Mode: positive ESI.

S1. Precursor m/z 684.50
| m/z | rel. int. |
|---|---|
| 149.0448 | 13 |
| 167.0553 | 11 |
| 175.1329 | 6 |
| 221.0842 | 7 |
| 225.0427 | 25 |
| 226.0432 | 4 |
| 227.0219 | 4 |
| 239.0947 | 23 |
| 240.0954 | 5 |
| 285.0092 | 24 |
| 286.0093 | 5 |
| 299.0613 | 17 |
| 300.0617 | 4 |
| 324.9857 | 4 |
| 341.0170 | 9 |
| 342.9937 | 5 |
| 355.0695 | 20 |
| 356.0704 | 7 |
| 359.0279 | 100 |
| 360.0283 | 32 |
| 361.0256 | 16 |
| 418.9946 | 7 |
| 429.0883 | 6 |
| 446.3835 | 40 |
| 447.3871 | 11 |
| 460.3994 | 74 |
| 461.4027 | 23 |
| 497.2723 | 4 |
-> Likely siloxane background ion. (p = 0.95). Observed at 3433 s.

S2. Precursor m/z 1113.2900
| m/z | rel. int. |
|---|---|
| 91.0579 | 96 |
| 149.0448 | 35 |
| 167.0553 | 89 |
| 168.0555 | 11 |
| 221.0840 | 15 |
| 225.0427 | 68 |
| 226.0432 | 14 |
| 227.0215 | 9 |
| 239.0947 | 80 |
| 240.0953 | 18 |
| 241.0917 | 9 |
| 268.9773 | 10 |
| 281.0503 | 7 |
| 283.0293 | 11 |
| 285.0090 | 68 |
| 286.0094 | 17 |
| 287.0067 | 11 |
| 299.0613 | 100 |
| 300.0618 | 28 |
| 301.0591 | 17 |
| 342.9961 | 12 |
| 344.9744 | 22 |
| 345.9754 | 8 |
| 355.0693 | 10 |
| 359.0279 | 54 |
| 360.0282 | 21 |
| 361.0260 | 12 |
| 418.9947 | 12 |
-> Likely siloxane background ion. (p = 0.95). Observed at 3418 s.

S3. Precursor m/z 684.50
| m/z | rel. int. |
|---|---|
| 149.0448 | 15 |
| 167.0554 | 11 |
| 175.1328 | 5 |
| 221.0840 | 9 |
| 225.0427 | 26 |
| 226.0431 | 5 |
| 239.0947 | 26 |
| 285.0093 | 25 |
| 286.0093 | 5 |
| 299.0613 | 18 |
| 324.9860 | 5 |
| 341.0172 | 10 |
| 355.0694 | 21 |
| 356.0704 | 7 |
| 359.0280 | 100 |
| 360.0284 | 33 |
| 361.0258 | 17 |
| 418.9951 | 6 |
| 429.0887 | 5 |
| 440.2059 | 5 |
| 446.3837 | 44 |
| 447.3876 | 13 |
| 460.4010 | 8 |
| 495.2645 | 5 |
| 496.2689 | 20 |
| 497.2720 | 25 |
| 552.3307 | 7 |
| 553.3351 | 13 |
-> Likely siloxane background ion. (p = 0.95). Observed at 3408 s.

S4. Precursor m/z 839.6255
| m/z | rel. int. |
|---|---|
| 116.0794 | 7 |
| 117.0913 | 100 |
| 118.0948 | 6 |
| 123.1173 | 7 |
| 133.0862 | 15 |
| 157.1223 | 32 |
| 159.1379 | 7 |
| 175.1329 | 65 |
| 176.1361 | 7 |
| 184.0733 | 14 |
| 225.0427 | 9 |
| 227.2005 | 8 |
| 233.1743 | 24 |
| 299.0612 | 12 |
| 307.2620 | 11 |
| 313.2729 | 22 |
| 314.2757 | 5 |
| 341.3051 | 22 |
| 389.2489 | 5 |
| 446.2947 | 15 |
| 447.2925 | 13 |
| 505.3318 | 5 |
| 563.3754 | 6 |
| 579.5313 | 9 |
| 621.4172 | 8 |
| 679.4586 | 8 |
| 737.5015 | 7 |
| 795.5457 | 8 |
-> Low-mass fragments fit 123.1173 C9H15+, 117.0913 C6H13O2+. Observed at 3432 s.

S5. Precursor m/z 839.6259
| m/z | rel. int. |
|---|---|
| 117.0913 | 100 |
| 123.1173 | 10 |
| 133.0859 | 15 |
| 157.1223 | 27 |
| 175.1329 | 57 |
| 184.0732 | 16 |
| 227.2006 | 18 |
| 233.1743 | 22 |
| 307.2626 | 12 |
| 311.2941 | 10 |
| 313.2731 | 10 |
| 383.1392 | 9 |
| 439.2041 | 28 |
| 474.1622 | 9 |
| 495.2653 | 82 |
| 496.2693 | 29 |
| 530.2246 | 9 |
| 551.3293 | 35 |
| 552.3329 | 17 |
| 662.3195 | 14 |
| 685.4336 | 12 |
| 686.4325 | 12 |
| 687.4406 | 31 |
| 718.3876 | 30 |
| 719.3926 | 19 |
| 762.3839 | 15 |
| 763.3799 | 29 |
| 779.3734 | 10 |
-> Low-mass fragments fit 123.1173 C9H15+, 117.0913 C6H13O2+. Observed at 3399 s.

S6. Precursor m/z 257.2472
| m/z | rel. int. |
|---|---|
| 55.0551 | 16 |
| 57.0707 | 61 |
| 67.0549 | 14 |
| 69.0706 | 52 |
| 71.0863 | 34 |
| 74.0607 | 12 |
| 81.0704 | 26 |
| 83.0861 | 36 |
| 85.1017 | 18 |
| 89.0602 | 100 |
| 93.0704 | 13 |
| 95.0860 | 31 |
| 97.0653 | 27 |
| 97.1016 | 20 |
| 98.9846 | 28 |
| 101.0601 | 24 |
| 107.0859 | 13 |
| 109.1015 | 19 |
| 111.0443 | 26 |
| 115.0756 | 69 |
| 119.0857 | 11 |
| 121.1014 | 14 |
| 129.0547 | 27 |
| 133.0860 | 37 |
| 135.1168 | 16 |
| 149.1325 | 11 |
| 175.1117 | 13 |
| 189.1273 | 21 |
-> Low-mass fragments fit 115.0756 C6H11O2+, 101.0601 C5H9O2+, 97.1016 C7H13+, 89.0602 C4H9O2+, 85.1017 C6H13+, 83.0861 C6H11+, 71.0863 C5H11+, 69.0706 C5H9+, 57.0707 C4H9+, 55.0551 C4H7+. Observed at 3442 s.

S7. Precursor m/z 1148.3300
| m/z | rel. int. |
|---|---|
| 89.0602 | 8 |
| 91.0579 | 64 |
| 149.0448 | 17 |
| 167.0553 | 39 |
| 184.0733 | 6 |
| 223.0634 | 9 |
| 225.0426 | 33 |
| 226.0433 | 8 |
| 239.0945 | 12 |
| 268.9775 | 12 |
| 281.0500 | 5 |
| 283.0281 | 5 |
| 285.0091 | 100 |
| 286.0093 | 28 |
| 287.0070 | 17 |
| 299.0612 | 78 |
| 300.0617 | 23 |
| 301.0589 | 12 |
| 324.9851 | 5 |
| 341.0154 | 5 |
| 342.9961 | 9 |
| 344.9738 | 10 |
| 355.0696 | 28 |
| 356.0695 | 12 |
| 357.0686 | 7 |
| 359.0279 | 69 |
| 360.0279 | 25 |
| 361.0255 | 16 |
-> Likely siloxane background ion. (p = 0.95). Observed at 3438 s.

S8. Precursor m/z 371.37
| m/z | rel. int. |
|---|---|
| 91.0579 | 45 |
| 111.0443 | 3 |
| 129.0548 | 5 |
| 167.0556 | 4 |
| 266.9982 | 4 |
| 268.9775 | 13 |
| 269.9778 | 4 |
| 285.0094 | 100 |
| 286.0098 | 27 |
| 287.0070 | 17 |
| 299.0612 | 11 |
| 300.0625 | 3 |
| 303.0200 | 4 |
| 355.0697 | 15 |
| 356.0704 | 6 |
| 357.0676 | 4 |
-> Likely siloxane background ion. (p = 0.95). Observed at 3425 s.

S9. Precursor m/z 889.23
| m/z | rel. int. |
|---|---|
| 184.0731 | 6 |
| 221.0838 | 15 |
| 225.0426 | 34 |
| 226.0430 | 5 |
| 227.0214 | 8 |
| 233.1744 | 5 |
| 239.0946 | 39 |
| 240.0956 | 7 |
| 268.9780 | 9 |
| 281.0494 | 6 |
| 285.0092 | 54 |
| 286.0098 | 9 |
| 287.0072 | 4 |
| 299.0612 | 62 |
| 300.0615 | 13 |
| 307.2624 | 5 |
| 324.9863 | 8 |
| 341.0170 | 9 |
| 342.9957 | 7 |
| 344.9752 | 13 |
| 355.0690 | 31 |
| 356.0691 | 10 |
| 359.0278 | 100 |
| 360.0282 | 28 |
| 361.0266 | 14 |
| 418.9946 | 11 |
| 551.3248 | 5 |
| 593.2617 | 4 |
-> Likely siloxane background ion. (p = 0.95). Observed at 3443 s.

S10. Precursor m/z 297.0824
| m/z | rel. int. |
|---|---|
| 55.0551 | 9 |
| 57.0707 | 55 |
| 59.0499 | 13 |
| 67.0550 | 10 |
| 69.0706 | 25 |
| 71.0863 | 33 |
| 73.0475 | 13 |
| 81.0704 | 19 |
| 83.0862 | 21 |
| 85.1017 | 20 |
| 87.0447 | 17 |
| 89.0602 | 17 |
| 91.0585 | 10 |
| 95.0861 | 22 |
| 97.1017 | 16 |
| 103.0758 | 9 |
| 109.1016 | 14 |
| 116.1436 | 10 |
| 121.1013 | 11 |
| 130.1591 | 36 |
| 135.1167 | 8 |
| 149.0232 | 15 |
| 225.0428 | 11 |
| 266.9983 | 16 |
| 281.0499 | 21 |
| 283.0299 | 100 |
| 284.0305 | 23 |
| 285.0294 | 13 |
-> Low-mass fragments fit 103.0758 C5H11O2+, 95.0861 C7H11+, 89.0602 C4H9O2+, 87.0447 C4H7O2+, 85.1017 C6H13+, 83.0862 C6H11+, 81.0704 C6H9+, 71.0863 C5H11+, 69.0706 C5H9+, 67.0550 C5H7+, 59.0499 C3H7O+, 57.0707 C4H9+, 55.0551 C4H7+. Observed at 3405 s.

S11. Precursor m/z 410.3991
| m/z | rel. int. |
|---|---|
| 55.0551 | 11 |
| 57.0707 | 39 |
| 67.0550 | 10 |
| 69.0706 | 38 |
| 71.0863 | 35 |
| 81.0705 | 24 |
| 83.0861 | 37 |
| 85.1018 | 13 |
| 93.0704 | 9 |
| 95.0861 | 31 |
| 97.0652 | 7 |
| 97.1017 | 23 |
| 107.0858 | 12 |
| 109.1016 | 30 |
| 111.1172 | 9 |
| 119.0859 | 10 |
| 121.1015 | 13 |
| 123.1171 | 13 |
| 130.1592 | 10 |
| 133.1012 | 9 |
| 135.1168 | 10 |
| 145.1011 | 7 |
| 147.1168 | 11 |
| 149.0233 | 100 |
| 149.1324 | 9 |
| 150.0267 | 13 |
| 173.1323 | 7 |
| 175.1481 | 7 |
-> Low-mass fragments fit 149.1324 C11H17+, 147.1168 C11H15+, 145.1011 C11H13+, 135.1168 C10H15+, 130.1592 C8H20N+, 123.1171 C9H15+, 121.1015 C9H13+, 119.0859 C9H11+, 111.1172 C8H15+, 109.1016 C8H13+, 107.0858 C8H11+, 97.1017 C7H13+, 97.0652 C6H9O+, 95.0861 C7H11+, 93.0704 C7H9+, 85.1018 C6H13+, 83.0861 C6H11+, 81.0705 C6H9+, 71.0863 C5H11+, 69.0706 C5H9+, 67.0550 C5H7+, 57.0707 C4H9+, 55.0551 C4H7+. Observed at 3435 s.

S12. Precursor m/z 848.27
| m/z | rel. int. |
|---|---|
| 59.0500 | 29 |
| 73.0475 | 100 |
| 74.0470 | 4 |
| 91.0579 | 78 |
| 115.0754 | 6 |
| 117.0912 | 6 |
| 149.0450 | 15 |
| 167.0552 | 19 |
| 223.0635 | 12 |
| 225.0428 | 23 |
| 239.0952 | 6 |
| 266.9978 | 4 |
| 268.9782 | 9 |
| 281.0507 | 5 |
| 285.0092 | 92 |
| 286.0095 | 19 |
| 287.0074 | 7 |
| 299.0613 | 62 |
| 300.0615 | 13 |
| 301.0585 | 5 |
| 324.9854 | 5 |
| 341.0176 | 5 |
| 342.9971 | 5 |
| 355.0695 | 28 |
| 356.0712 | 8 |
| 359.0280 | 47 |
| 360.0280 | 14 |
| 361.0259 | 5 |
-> Likely siloxane background ion. (p = 0.95). Observed at 3406 s.

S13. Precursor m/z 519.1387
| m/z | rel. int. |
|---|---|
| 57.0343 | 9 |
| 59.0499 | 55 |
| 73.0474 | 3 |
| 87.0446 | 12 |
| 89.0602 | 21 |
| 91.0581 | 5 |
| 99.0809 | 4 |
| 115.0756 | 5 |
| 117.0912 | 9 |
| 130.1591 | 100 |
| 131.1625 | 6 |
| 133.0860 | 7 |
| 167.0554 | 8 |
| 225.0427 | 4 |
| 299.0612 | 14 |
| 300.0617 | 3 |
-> Low-mass fragments fit 130.1591 C8H20N+, 115.0756 C6H11O2+, 89.0602 C4H9O2+, 87.0446 C4H7O2+, 59.0499 C3H7O+, 57.0343 C3H5O+. Observed at 3441 s.

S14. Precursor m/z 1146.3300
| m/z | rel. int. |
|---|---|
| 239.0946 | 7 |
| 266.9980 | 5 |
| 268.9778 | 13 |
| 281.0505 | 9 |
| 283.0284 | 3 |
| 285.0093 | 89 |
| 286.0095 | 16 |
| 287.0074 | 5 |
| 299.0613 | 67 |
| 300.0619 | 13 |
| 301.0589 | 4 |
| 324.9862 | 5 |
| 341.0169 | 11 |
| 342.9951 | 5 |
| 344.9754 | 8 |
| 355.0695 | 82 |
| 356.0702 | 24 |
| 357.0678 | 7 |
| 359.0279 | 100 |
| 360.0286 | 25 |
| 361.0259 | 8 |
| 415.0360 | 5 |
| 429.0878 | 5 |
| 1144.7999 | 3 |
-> Likely siloxane background ion. (p = 0.95). Observed at 3428 s.

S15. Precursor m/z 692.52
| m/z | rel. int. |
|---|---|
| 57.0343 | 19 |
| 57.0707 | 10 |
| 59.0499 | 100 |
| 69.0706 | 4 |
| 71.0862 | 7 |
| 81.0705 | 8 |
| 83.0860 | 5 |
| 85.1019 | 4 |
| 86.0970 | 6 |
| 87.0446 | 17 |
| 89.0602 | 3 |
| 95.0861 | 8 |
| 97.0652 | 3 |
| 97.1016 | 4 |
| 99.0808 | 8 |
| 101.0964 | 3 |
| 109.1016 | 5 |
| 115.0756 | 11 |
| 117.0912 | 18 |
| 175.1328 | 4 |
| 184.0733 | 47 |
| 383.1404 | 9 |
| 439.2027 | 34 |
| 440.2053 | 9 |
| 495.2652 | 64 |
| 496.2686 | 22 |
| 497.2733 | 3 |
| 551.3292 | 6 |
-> Low-mass fragments fit 117.0912 C6H13O2+, 115.0756 C6H11O2+, 109.1016 C8H13+, 99.0808 C6H11O+, 95.0861 C7H11+, 87.0446 C4H7O2+, 86.0970 C5H12N+, 83.0860 C6H11+, 81.0705 C6H9+, 71.0862 C5H11+, 59.0499 C3H7O+, 57.0707 C4H9+, 57.0343 C3H5O+. Observed at 3407 s.

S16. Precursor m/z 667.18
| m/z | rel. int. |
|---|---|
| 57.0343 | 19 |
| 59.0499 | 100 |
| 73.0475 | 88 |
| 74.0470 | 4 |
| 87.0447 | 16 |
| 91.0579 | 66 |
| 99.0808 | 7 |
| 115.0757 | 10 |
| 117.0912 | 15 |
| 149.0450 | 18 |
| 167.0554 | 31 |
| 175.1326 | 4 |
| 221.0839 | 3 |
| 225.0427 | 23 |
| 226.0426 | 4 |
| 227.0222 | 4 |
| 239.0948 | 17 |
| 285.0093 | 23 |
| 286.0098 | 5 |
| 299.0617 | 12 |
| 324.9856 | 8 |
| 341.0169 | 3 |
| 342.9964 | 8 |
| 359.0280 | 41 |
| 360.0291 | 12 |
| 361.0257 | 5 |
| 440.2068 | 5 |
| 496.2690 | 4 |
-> Likely siloxane background ion. (p = 0.95). Observed at 3429 s.

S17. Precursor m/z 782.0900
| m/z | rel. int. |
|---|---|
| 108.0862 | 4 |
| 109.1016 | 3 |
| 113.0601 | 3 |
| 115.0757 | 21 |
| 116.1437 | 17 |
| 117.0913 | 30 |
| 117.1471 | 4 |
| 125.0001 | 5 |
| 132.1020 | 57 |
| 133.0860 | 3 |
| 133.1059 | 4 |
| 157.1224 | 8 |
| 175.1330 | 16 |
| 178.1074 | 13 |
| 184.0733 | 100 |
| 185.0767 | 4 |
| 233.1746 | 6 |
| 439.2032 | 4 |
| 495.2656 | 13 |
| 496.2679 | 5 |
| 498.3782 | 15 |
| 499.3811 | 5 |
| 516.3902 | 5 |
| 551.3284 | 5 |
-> Low-mass fragments fit 117.0913 C6H13O2+, 116.1437 C7H18N+, 115.0757 C6H11O2+. Observed at 3414 s.

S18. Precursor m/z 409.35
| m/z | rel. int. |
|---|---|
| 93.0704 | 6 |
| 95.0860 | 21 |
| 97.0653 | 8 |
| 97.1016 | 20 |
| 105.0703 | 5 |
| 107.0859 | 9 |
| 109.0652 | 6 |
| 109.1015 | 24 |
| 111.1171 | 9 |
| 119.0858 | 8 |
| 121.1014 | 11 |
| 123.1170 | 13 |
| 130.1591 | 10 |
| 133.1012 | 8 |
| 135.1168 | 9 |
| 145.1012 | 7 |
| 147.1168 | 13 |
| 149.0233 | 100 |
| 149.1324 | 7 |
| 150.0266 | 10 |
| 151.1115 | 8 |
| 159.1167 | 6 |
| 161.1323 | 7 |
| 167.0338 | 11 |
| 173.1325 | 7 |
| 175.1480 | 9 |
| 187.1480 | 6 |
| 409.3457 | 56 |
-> Low-mass fragments fit 147.1168 C11H15+, 145.1012 C11H13+, 135.1168 C10H15+, 130.1591 C8H20N+, 123.1170 C9H15+, 121.1014 C9H13+, 119.0858 C9H11+, 111.1171 C8H15+, 109.1015 C8H13+, 109.0652 C7H9O+, 107.0859 C8H11+, 105.0703 C8H9+, 97.1016 C7H13+, 97.0653 C6H9O+, 95.0860 C7H11+, 93.0704 C7H9+. Observed at 3424 s.

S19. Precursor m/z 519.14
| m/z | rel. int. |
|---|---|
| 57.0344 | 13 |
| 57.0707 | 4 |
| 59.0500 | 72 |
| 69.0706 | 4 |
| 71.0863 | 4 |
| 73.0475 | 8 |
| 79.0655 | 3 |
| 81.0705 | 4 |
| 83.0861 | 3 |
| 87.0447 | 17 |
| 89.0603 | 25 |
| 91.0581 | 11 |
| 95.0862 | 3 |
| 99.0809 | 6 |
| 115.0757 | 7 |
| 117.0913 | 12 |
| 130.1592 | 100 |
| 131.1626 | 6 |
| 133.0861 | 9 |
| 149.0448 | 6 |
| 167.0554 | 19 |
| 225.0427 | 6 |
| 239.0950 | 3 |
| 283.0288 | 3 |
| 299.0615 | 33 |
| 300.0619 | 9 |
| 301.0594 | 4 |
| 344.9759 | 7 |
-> Low-mass fragments fit 130.1592 C8H20N+, 117.0913 C6H13O2+, 115.0757 C6H11O2+, 99.0809 C6H11O+, 89.0603 C4H9O2+, 87.0447 C4H7O2+, 59.0500 C3H7O+, 57.0344 C3H5O+. Observed at 3419 s.

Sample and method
Organism: Theonella swinhoei
Mass spectrometer: Q Exactive
Preparation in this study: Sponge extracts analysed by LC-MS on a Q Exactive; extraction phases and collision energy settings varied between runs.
Data set: Theonella swinhoei (white chemotype)
